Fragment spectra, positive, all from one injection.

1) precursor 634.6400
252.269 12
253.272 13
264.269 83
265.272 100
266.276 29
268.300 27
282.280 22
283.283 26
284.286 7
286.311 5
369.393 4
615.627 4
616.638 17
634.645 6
Composition C42H82NO2+; not identified further. What was isolated is the M+2 isotope of that ion. Eluted at 64.9 min.

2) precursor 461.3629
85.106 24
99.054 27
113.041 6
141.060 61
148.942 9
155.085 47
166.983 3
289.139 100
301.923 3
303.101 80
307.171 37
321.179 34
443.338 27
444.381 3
Composition C29H49O4+; not identified further. A better scan would help confirm this. Some main peaks are unassigned, so the spectrum may be mixed. Eluted at 64.9 min.

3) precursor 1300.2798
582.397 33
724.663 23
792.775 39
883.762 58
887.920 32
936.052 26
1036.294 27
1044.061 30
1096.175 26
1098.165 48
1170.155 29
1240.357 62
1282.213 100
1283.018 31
Ion formula probably C84H167N2O6+. This ion alone may not settle the call. Eluted at 65.0 min.

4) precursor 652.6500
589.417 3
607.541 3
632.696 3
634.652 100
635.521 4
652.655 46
Reads as inorganic or metal-containing ion. Estimated probability 0.65. Eluted at 65.0 min.

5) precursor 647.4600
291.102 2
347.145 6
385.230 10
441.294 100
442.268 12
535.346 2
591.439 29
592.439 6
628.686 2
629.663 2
Likely formula C42H63O3P ([M+H]+, ion C42H64O3P+). Likely class: Benzene and substituted derivatives. Estimated probability 0.76. Eluted at 64.6 min.
Chance of each structure for C42H63O3P [M+H]+: Irgafos 168, CC(C)(C)c1ccc(OP(Oc2ccc(C(C)(C)C)cc2C(C)(C)C)Oc2ccc(C(C)(C)C)cc2C(C)(C)C)c(C(C)(C)C)c1 (0.44) | tris(2,5-dibutylphenyl) phosphite, CCCCc1ccc(CCCC)c(OP(Oc2cc(CCCC)ccc2CCCC)Oc2cc(CCCC)ccc2CCCC)c1 (0.05) | tris(2,4-dibutylphenyl) phosphite, CCCCc1ccc(OP(Oc2ccc(CCCC)cc2CCCC)Oc2ccc(CCCC)cc2CCCC)c(CCCC)c1 (0.04) | something else (0.47)

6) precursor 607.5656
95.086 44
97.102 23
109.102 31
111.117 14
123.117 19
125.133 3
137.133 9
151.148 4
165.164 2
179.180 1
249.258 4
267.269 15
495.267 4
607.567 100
Composition C39H75O4+; not identified further. Likely class: Glycerolipids. Estimated probability 1.00. Eluted at 64.5 min.
Annotated peaks: 95.086 = C7H11+ | 97.102 = C7H13+ | 109.102 = C8H13+ | 111.117 = C8H15+ | 123.117 = C9H15+ | 125.133 = C9H17+ | 137.133 = C10H17+ | 151.148 = C11H19+ | 249.258 = C18H33+ | 267.269 = C18H35O+ | 607.567 = C39H75O4+ (precursor)

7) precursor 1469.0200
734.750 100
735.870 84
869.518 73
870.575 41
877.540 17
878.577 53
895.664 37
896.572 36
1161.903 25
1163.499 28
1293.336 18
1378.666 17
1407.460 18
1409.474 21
Ion formula probably C81H148NO17P2+. A better scan would help confirm this. Some main peaks are unassigned, so the spectrum may be mixed. Eluted at 64.6 min.

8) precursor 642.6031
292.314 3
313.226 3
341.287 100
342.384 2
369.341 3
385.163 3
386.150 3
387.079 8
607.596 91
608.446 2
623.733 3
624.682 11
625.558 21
Composition C39H80NO5+; not identified further. A better scan would help confirm this. Some main peaks are unassigned, so the spectrum may be mixed. Eluted at 64.5 min.

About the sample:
Source: Mus musculus
Instrument: LTQ Orbitrap Velos
Preparation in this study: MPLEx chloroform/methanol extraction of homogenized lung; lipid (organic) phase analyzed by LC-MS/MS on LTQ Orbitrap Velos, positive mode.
Run details: method: lipidomics LC-MS/MS positive mode, LTQ Orbitrap Velos; material: lung; time: 4 days
Dataset: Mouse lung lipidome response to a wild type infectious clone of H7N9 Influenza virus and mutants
